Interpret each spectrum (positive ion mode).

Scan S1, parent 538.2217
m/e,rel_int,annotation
191.0708,16,C11H11O3+
206.1181,37,C12H16NO2+
222.1132,36,C12H16NO3+
277.1919,24,C16H25N2O2+
292.2029,9,C16H26N3O2+
294.2179,26,C16H28N3O2+
310.2128,14,C16H28N3O3+
441.2391,10,C25H33N2O5+ loss of H3NO3S
458.2645,100,C25H36N3O5+ loss of SO3
459.2677,30,
Call: Likely formula C25H35N3O8S ([M+H]+, ion C25H36N3O8S+). Confidence 0.85. Observed at 172 s.

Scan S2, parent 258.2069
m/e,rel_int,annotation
70.0670,4,
81.0702,3,
95.0873,9,
107.0859,4,
222.1865,41,C14H24NO+ loss of 2 H2O
223.1906,9,
229.0484,9,
240.1965,100,C14H26NO2+ loss of H2O
241.1998,13,
258.2067,31,precursor
Call: Likely formula C14H27NO3 ([M+H]+, ion C14H28NO3+). A better scan would help confirm this. Confidence 0.87. Observed at 175 s.
Candidates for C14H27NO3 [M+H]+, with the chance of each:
- CC1NC(CCCCCCCC(=O)O)CCC1O: 10%
- not listed: 90%

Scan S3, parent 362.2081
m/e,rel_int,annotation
70.0653,14,C4H8N+
86.0975,13,C5H12N+
110.0702,13,
116.0710,24,C5H10NO2+
120.0817,100,C8H10N+
201.1389,21,C13H17N2+
230.1163,11,C9H16N3O4+
247.1447,39,C14H19N2O2+
248.1462,9,
263.1387,37,C14H19N2O3+ loss of C5H9NO
Call: [M+H]+ of C19H27N3O4; a weak lead is Val-Phe-Pro, CC(C)C(N)C(=O)NC(Cc1ccccc1)C(=O)N1CCCC1C(=O)O or something close to it. Class: Carboxylic acids and derivatives. Confidence 0.52. Observed at 179 s.

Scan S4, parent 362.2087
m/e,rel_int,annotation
86.0977,14,C5H12N+
116.0730,31,
120.0817,100,C8H10N+
121.0799,14,
130.0680,15,
201.1382,26,
202.1256,16,
247.1449,58,C14H19N2O2+
263.1381,40,
345.1811,17,C19H25N2O4+ loss of NH3
Call: [M+H]+ of C19H27N3O4; a weak lead is Val-Phe-Pro, CC(C)C(N)C(=O)NC(Cc1ccccc1)C(=O)N1CCCC1C(=O)O or something close to it. Class: Carboxylic acids and derivatives. Confidence 0.51. Observed at 180 s.

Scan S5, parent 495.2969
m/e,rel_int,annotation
112.1134,12,C7H14N+
155.1197,13,C8H15N2O+
265.0851,9,C15H11N3O2+•
421.2126,12,C25H29N2O4+ loss of C3H10N2
452.2590,12,C26H34N3O4+ loss of C2H5N
466.2704,25,C27H36N3O4+ loss of CH3N
467.2720,10,
478.2654,11,
493.2821,19,
495.2977,100,precursor
Call: Likely formula C28H38N4O4 ([M+H]+, ion C28H39N4O4+). A better scan would help confirm this. Confidence 0.85. Observed at 181 s.
Candidates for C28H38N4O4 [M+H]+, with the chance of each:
- O=C1CC2NCCCNCCCCN(CCCN1)C(=O)CCc1ccc(O)c(c1)Oc1ccc2cc1 (in silico): 11%
- O=C1CC2NCCCNCCCCN(CCCN1)C(=O)C(Cc1ccc(O)cc1)c1cc2ccc1O (in silico): 3%
- not listed: 86%

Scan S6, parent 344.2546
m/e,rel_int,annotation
72.0822,17,C4H10N+
84.0829,9,
86.0974,100,C5H12N+
110.0726,9,C5H8N3+
146.0611,9,C9H8NO+
156.0767,9,C6H10N3O2+
185.1649,57,C10H21N2O+
213.1608,9,C11H21N2O2+
229.1544,20,C11H21N2O3+
245.1852,10,
Call: Ion formula probably C17H34N3O4+. Confidence 0.68. Observed at 183 s.
Candidates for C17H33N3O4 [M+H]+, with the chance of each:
- Ile-Val-Leu, CCC(C)C(N)C(=O)NC(C(=O)NC(CC(C)C)C(=O)O)C(C)C: 8%
- Leu-Val-Ile, CCC(C)C(NC(=O)C(NC(=O)C(N)CC(C)C)C(C)C)C(=O)O: 7%
- Val-Ile-Leu, CCC(C)C(NC(=O)C(N)C(C)C)C(=O)NC(CC(C)C)C(=O)O: 6%
- Ile-Val-Ile, CCC(C)C(N)C(=O)NC(C(=O)NC(C(=O)O)C(C)CC)C(C)C: 4%
- not listed: 75%

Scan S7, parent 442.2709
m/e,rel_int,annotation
107.0500,12,C7H7O+
205.1341,17,C12H17N2O+
206.1185,100,C12H16NO2+
207.1218,15,
220.1342,7,C13H18NO2+
276.2081,7,C16H26N3O+
277.1924,12,C16H25N2O2+
294.2179,7,C16H28N3O2+
425.2449,7,C25H33N2O4+ loss of NH3
442.2702,21,precursor
Call: Likely formula C25H35N3O4 ([M+H]+, ion C25H36N3O4+). Class: Phenols. Confidence 0.88. Observed at 184 s.
Candidates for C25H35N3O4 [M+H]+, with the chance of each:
- NCCCCN(CCCNC(=O)CCc1ccc(O)cc1)C(=O)CCc1ccc(O)cc1 (in silico): 11%
- O=C(CCc1ccc(O)cc1)NCCCCNCCCNC(=O)CCc1ccc(O)cc1 (in silico): 5%
- not listed: 84%

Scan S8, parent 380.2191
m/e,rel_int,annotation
84.0813,11,C5H10N+
86.0961,27,C5H12N+
110.0684,13,
120.0819,21,C8H10N+
140.0687,11,
142.1236,15,C8H16NO+
143.1206,14,
187.1453,100,C9H19N2O2+
188.1470,19,
271.0616,11,
Call: [M+H]+ of C19H29N3O5; a weak lead is Thr-Ile-Phe, CCC(C)C(NC(=O)C(N)C(C)O)C(=O)NC(Cc1ccccc1)C(=O)O or something close to it. Class: Polypeptides. Confidence 0.52. Observed at 186 s.
Candidates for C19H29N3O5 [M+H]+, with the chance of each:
- Thr-Ile-Phe, CCC(C)C(NC(=O)C(N)C(C)O)C(=O)NC(Cc1ccccc1)C(=O)O: 7%
- Ile-Thr-Phe, CCC(C)C(N)C(=O)NC(C(=O)NC(Cc1ccccc1)C(=O)O)C(C)O: 5%
- Leu-Thr-Phe, CC(C)CC(N)C(=O)NC(C(=O)NC(Cc1ccccc1)C(=O)O)C(C)O: 4%
- Thr-Leu-Phe, CC(C)CC(NC(=O)C(N)C(C)O)C(=O)NC(Cc1ccccc1)C(=O)O: 4%
- not listed: 80%

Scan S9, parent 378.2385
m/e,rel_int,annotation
86.0971,26,C5H12N+
110.0697,10,
120.0814,100,C8H10N+
172.1161,12,
176.1064,28,
188.0730,9,C11H10NO2+
217.1371,13,
221.1297,15,C12H17N2O2+
229.1560,17,C11H21N2O3+
233.1627,9,
Call: [M+H]+ of C20H31N3O4; a weak lead is Val-Ile-Phe, CCC(C)C(NC(=O)C(N)C(C)C)C(=O)NC(Cc1ccccc1)C(=O)O or something close to it. Class: Polypeptides. A better scan would help confirm this. Confidence 0.52. Observed at 200 s.
Candidates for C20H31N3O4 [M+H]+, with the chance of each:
- Val-Leu-Phe, CC(C)CC(NC(=O)C(N)C(C)C)C(=O)NC(Cc1ccccc1)C(=O)O: 17%
- Val-Ile-Phe, CCC(C)C(NC(=O)C(N)C(C)C)C(=O)NC(Cc1ccccc1)C(=O)O: 7%
- not listed: 76%

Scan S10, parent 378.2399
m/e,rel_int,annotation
72.0827,33,
86.0974,100,C5H12N+
87.1016,8,
120.0814,54,C8H10N+
147.1156,10,
166.0880,23,C9H12NO2+
185.1650,71,C10H21N2O+
193.1240,11,C12H17O2+
213.1602,11,C11H21N2O2+
279.1725,13,C15H23N2O3+ loss of C5H9NO
Call: [M+H]+ of C20H31N3O4; a weak lead is Val-Ile-Phe, CCC(C)C(NC(=O)C(N)C(C)C)C(=O)NC(Cc1ccccc1)C(=O)O or something close to it. Class: Polypeptides. Confidence 0.52. Observed at 204 s.
Candidates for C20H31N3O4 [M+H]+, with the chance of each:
- Val-Leu-Phe, CC(C)CC(NC(=O)C(N)C(C)C)C(=O)NC(Cc1ccccc1)C(=O)O: 19%
- Val-Ile-Phe, CCC(C)C(NC(=O)C(N)C(C)C)C(=O)NC(Cc1ccccc1)C(=O)O: 8%
- not listed: 73%

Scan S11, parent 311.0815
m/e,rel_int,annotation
92.0505,20,C6H6N+ from *c1ccc(N)cc1
108.0452,41,C6H6NO+
154.0619,12,C6H8N3O2+ from *Nc1cc(OC)nc(OC)n1
155.0690,7,
156.0121,37,C6H6NO2S+ from *S(=O)(=O)c1ccc(N)cc1
156.0774,100,C6H10N3O2+ from *Nc1cc(OC)nc(OC)n1
173.0593,9,
218.0235,9,C6H8N3O4S+ from *S(=O)(=O)Nc1cc(OC)nc(OC)n1
245.1040,12,C12H13N4O2+ loss of H2O2S
311.0813,15,precursor
Call: Likely Sulfadimethoxine, COc1cc(NS(=O)(=O)c2ccc(N)cc2)nc(OC)n1 (C12H14N4O4S, [M+H]+). Class: Benzene and substituted derivatives. Confidence 0.79. Observed at 228 s.
Candidates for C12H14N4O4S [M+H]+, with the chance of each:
- Sulfadimethoxine, COc1cc(NS(=O)(=O)c2ccc(N)cc2)nc(OC)n1: 79%
- sulphamoprine, COc1cc(OC)nc(NS(=O)(=O)c2ccc(N)cc2)n1: 9%
- Sulfadoxine, COc1ncnc(NS(=O)(=O)c2ccc(N)cc2)c1OC: 5%
- not listed: 7%

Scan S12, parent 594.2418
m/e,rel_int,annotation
126.0230,37,C2H8NO3S+
208.0636,32,C7H14NO4S+
317.2269,15,C24H29+
335.2382,84,C24H31O+
336.2421,23,
353.2482,17,C24H33O2+
460.2508,76,C23H40O7S+•
461.2549,24,
478.2625,100,
479.2651,32,
Call: Likely formula C26H43NO10S2 ([M+H]+, ion C26H44NO10S2+). Class: Steroids and steroid derivatives. Confidence 0.85. Observed at 230 s.
Candidates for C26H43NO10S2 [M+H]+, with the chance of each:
- CC(CCC(=O)NCCS(=O)(=O)O)C1CCC2C3C(=O)CC4CC(OS(=O)(=O)O)CCC4(C)C3CC(O)C12C (in silico): 4%
- CC(CCC(=O)NCCS(=O)(=O)O)C1CCC2C3C(OS(=O)(=O)O)CC4CC(=O)CCC4(C)C3CC(O)C12C (in silico): 3%
- CC(CCC(=O)NCCS(=O)(=O)O)C1CCC2C3C(O)CC4CC(=O)CCC4(C)C3CC(OS(=O)(=O)O)C12C (in silico): 3%
- not listed: 90%

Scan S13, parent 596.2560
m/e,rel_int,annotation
126.0227,20,C2H8NO3S+
208.0643,14,C7H14NO4S+
209.1335,8,C16H17+
227.1438,14,C16H19O+
319.2427,18,C24H31+
337.2532,55,C24H33O+
338.2565,16,
462.2671,100,
463.2705,33,
464.2689,8,
Call: [M+H]+ of C26H45NO10S2; a weak lead is 3-Sulfocholyltaurine, CC(CCC(=O)NCCS(=O)(=O)O)C1CCC2C3C(O)CC4CC(OS(=O)(=O)O)CCC4(C)C3CC(O)C12C or something close to it. Class: Steroids and steroid derivatives. Confidence 0.53. Observed at 236 s.
Candidates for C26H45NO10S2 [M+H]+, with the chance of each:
- 3-Sulfocholyltaurine, CC(CCC(=O)NCCS(=O)(=O)O)C1CCC2C3C(O)CC4CC(OS(=O)(=O)O)CCC4(C)C3CC(O)C12C: 40%
- CC(CCC(=O)NCCS(=O)(=O)O)C1CCC2C3C(OS(=O)(=O)O)CC4CC(O)CCC4(C)C3CC(O)C12C: 13%
- CC(CCC(=O)NCCS(=O)(=O)O)C1CCC2C3C(OS(=O)(=O)O)C(O)C4CC(O)CCC4(C)C3CCC12C: 6%
- not listed: 41%

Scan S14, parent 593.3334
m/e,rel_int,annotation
343.1660,79,C19H23N2O4+
344.1732,100,
345.1769,21,
346.1793,3,
466.2339,3,
468.2494,18,C26H34N3O5+
469.2559,15,
470.2608,5,
591.3178,8,
593.3329,32,precursor
Call: Likely formula C33H44N4O6 ([M+H]+, ion C33H45N4O6+). Class: Tetrapyrroles and derivatives. Confidence 0.88. Observed at 246 s.
Candidates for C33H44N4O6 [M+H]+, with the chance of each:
- CCC1=C(C)C(=O)NC1CC1=NC(=Cc2[nH]c(CC3NC(=O)C(CC)C3C)c(C)c2CCC(=O)O)C(CCC(=O)O)=C1C (in silico): 12%
- CCC=C(C)C(Cc1[nH]c(C=C2N=C(CC3NC(=O)C(C)=C3CC)C(C)=C2CCC(=O)O)c(CCC(=O)O)c1C)NC=O: 4%
- not listed: 84%

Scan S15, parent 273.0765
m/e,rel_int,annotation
95.0500,36,C6H7O+
107.0500,39,C7H7O+
123.0448,100,C7H7O2+
151.0396,44,C8H7O3+
153.0190,34,C7H5O4+
179.0345,54,C9H7O4+ loss of C6H6O
225.0551,26,C14H9O3+ loss of CH4O2
227.0710,47,C14H11O3+ loss of CH2O2
255.0659,30,C15H11O4+ loss of H2O
273.0764,14,precursor
Call: [M+H]+ of C15H12O5; best candidate, uncertain: BIDD:ER0071, O=C1c2c(O)cc(O)cc2OCC1c1ccc(O)cc1. Class: Isoflavonoids. Confidence 0.52. Observed at 248 s.
Candidates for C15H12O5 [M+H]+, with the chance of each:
- BIDD:ER0071, O=C1c2c(O)cc(O)cc2OCC1c1ccc(O)cc1: 52%
- 6-Hydroxydihydrodaidzein, O=C1c2cc(O)c(O)cc2OCC1c1ccc(O)cc1: 18%
- 8-Hydroxydihydrodaidzein, O=C1c2ccc(O)c(O)c2OCC1c1ccc(O)cc1: 5%
- 7,8-dihydroxy-3-(4-hydroxyphenyl)-3,4-dihydrochromen-2-one, O=C1Oc2c(ccc(O)c2O)CC1c1ccc(O)cc1: 4%
- not listed: 21%

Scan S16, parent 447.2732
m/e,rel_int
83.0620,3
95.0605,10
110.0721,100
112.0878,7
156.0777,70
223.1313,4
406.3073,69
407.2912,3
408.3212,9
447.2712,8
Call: Ion formula probably C24H40NaO6+. A better scan would help confirm this. Observed at 255 s.

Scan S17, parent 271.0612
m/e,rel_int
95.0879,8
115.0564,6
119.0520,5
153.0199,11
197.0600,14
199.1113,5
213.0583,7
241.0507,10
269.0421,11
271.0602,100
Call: Ion formula C15H11O5+; adduct and structure open. Observed at 264 s.

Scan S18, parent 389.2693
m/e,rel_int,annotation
133.1017,33,C10H13+
145.1024,33,C11H13+
157.1013,39,C12H13+
159.1174,49,C12H15+
173.1336,32,C13H17+
199.1482,37,C15H19+
317.2262,32,C24H29+ loss of H8O4
335.2387,78,C24H31O+ loss of 3 H2O
353.2479,100,C24H33O2+ loss of 2 H2O
355.2645,40,
Call: [M+H-H2O]+ of C24H38O5; a weak lead is CC(CCC(=O)O)C1CCC2C3C(=O)C(O)C4CC(O)CCC4(C)C3CCC12C or something close to it. Class: Steroids and steroid derivatives. Confidence 0.54. Observed at 290 s.
Candidates, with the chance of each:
- 3,12-Diketocholanic acid, CC(CCC(=O)O)C1CCC2C3CCC4CC(=O)CCC4(C)C3CC(=O)C12C as [M+H]+: 27%
- CC(CCC(=O)O)C1CCC2C3C(=O)C(O)C4CC(O)CCC4(C)C3CCC12C as [M+H-H2O]+: 6%
- 7-Ketodeoxycholic acid, CC(CCC(=O)O)C1CCC2C3C(=O)CC4CC(O)CCC4(C)C3CC(O)C12C as [M+H-H2O]+: 4%
- 3,7-Diketocholanic acid, CC(CCC(=O)O)C1CCC2C3C(=O)CC4CC(=O)CCC4(C)C3CCC12C as [M+H]+: 3%
- CC(CCC(=O)O)C1CCC2C3C(=O)CC4CC(O)CCC4(C)C3C(O)CC12C as [M+H-H2O]+: 3%
- not listed: 57%

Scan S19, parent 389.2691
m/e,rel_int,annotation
119.0858,55,C9H11+
147.1169,55,C11H15+
157.1022,60,C12H13+
159.1184,89,C12H15+
175.1119,52,C12H15O+
335.2369,47,C24H31O+ loss of 3 H2O
353.2467,93,
355.2636,49,
371.2589,79,C24H35O3+ loss of H2O
389.2698,100,precursor
Call: Ion formula C24H37O4+; adduct and structure open. Class: Steroids and steroid derivatives. Confidence 0.99. Observed at 306 s.

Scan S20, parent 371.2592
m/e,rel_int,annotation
107.0863,34,C8H11+
119.0863,41,C9H11+
133.1020,30,C10H13+
145.1019,32,C11H13+
147.1176,42,C11H15+
159.1178,32,C12H15+
211.1481,34,C16H19+
247.1701,49,C16H23O2+
261.1851,36,C17H25O2+
355.2633,100,
Call: Ion formula C24H35O3+; adduct and structure open. Class: Steroids and steroid derivatives. Confidence 1.00. Observed at 307 s.

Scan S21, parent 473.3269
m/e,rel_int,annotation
147.1183,38,C11H15+
149.0968,59,C10H13O+
159.1180,38,C12H15+
173.1334,41,C13H17+
185.1329,64,C14H17+
187.1488,82,C14H19+
191.1448,41,C13H19O+
199.1489,56,C15H19+
233.1536,38,C15H21O2+
431.2773,100,
Call: Likely formula C29H44O5 ([M+H]+, ion C29H45O5+). Confidence 0.82. Observed at 308 s.

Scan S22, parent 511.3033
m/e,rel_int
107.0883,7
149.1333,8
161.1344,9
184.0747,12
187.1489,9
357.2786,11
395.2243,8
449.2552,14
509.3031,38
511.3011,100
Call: By mass alone: 161.1344 C12H17+, 149.1333 C11H17+. Observed at 320 s.

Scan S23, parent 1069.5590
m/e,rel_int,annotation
127.0400,9,C6H7O3+
145.0504,30,C6H9O4+
147.0651,7,C6H11O4+
217.1957,11,C16H25+
405.3520,23,C30H45+
406.3553,7,
423.3627,100,C30H47O+
424.3662,33,
567.4045,12,
599.3943,9,C36H55O7+
Call: Likely Soyasaponin bg, CC1=C(O)C(=O)CC(OC2CC(C)(C)CC3C4=CCC5C6(C)CCC(OC7OC(C(=O)O)C(O)C(O)C7OC7OC(CO)C(O)C(O)C7OC7OC(C)C(O)C(O)C7O)C(C)(CO)C6CCC5(C)C4(C)CCC23C)O1 or a close isomer (C54H84O21, [M+H]+). Confidence 0.72. Observed at 334 s.
Candidates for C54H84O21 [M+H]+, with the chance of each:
- Soyasaponin bg, CC1=C(O)C(=O)CC(OC2CC(C)(C)CC3C4=CCC5C6(C)CCC(OC7OC(C(=O)O)C(O)C(O)C7OC7OC(CO)C(O)C(O)C7OC7OC(C)C(O)C(O)C7O)C(C)(CO)C6CCC5(C)C4(C)CCC23C)O1: 72%
- not listed: 28%

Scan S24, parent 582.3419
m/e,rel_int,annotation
146.0609,100,C9H8NO+
147.0621,9,
162.0560,7,C9H8NO2+
174.0552,64,C10H8NO2+
175.0594,11,
192.0669,62,C10H10NO3+
193.0694,6,
208.0592,7,
283.0235,6,
355.2621,10,
Call: Likely formula C34H47NO7 ([M+H]+, ion C34H48NO7+). Class: Steroids and steroid derivatives. A better scan would help confirm this. Confidence 0.88. Observed at 349 s.
Candidates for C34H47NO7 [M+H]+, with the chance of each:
- CC(CCC(=O)O)C1CCC2C3C(O)CC4CC(OC(=O)CC5C(=O)Nc6ccccc65)CCC4(C)C3CC(O)C12C (in silico): 13%
- not listed: 87%

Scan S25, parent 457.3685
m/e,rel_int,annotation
133.1015,18,C10H13+
145.1020,16,C11H13+
149.1329,16,C11H17+
161.1337,16,C12H17+
173.1335,15,C13H17+
175.1488,19,C13H19+
187.1498,14,C14H19+
215.1800,15,C16H23+
415.2815,100,
416.2872,24,
Call: Ion formula probably C30H49O3+. Confidence 0.67. Observed at 354 s.
Candidates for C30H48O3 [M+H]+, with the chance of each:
- CC(CCC(=O)OC1CCCCC1)C1CCC2C3CC=C4CC(O)CCC4(C)C3CCC12C: 13%
- CC(CCC(=O)OC1CCCCC1)C1C(O)CC2C3CC=C4CCCCC4(C)C3CCC21C: 4%
- not listed: 83%

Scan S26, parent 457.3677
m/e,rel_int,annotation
133.1021,30,C10H13+
159.1179,32,C12H15+
173.1333,35,C13H17+
175.1499,30,C13H19+
185.1332,34,C14H17+
187.1507,40,
201.1653,29,C15H21+
299.2584,53,C18H35O3+
419.2185,100,
421.3440,33,
Call: Likely formula C30H48O3 ([M+H]+, ion C30H49O3+). Confidence 0.73. Observed at 359 s.

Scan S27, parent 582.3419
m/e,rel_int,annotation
146.0608,100,C9H8NO+
147.0633,16,
159.1186,7,C12H15+
174.0565,52,C10H8NO2+
185.1327,8,C14H17+
192.0661,65,C10H10NO3+
193.0697,13,
355.2646,59,C24H35O2+
356.2652,20,
545.3187,11,C34H43NO5+•
Call: Likely formula C34H47NO7 ([M+H]+, ion C34H48NO7+). Class: Steroids and steroid derivatives. A better scan would help confirm this. Confidence 0.89. Observed at 364 s.
Candidates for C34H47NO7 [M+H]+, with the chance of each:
- CC(CCC(=O)O)C1CCC2C3C(O)CC4CC(OC(=O)CC5C(=O)Nc6ccccc65)CCC4(C)C3CC(O)C12C (in silico): 13%
- not listed: 87%

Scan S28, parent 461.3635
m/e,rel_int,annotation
159.1181,14,C12H15+
161.1330,16,C12H17+
189.1647,18,C14H21+
195.0036,12,
201.1649,18,C15H21+
299.2585,41,C18H35O3+
367.2999,13,C26H39O+ loss of C3H10O3
401.2083,17,
419.2171,100,
420.2200,16,
Call: Ion formula probably C29H49O4+. Confidence 0.69. Observed at 365 s.

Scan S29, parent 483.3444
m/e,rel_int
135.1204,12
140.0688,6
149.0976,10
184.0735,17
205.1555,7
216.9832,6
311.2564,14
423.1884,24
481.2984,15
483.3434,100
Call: By mass alone: 149.0976 C10H13O+. Observed at 366 s.

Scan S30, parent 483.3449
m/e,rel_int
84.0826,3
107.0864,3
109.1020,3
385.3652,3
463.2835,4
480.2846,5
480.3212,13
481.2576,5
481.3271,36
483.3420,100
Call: By mass alone: 109.1020 C8H13+, 107.0864 C8H11+. Observed at 379 s.

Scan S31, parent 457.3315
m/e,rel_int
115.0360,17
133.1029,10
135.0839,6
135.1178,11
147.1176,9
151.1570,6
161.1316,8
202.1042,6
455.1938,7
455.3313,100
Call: Ion formula C29H45O4+; adduct and structure open. A better scan would help confirm this. Some main peaks are unassigned, so the spectrum may be mixed. Observed at 426 s.

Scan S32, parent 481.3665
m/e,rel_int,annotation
95.0872,24,C7H11+
121.1016,23,C9H13+
161.1330,25,C12H17+
163.1492,43,C12H19+
175.1487,25,C13H19+
203.1803,30,C15H23+
215.1798,24,
229.1961,23,C17H25+
423.3635,46,
481.3648,100,precursor
Call: Likely formula C30H50O3 ([M+Na]+, ion C30H50NaO3+). Confidence 0.86. Observed at 436 s.

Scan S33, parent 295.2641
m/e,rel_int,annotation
90.9779,2,
109.1015,4,C8H13+
111.0457,5,C6H7O2+
113.0651,4,
279.2347,14,C18H31O2+ loss of CH4
280.2361,4,
295.2640,100,precursor
Call: Likely formula C19H34O2 ([M+H]+, ion C19H35O2+). Confidence 0.79. Observed at 446 s.

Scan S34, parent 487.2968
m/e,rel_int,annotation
263.0473,35,C13H12O4P+
264.0521,6,
319.1102,72,C17H20O4P+
320.1147,12,
375.1717,100,C21H28O4P+
376.1763,26,
377.1793,3,
431.2355,12,C25H36O4P+ loss of C4H8
432.2362,4,
485.2593,3,
Call: [M+H]+ of C29H43O4P; best candidate, uncertain: CC(C)(C)c1cc2c(c(C(C)(C)C)c1)OP(=O)(O)Oc1c(cc(C(C)(C)C)cc1C(C)(C)C)C2. Class: Organic phosphoric acids and derivatives. Confidence 0.58. Observed at 452 s.
Candidates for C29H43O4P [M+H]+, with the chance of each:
- CC(C)(C)c1cc2c(c(C(C)(C)C)c1)OP(=O)(O)Oc1c(cc(C(C)(C)C)cc1C(C)(C)C)C2: 58%
- not listed: 42%

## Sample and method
Organism or sample type: Mus musculus
Mass spectrometer: maXis
Health: healthy
Sex: male
Material: feces
Extract: 50% methanol
Time: day 15
Treatment: Salmonella infection
Method: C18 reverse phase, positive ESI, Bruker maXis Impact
Project: SEED - Mouse Fecal Samples
Keywords: mouse, fecal, CMI, SEED
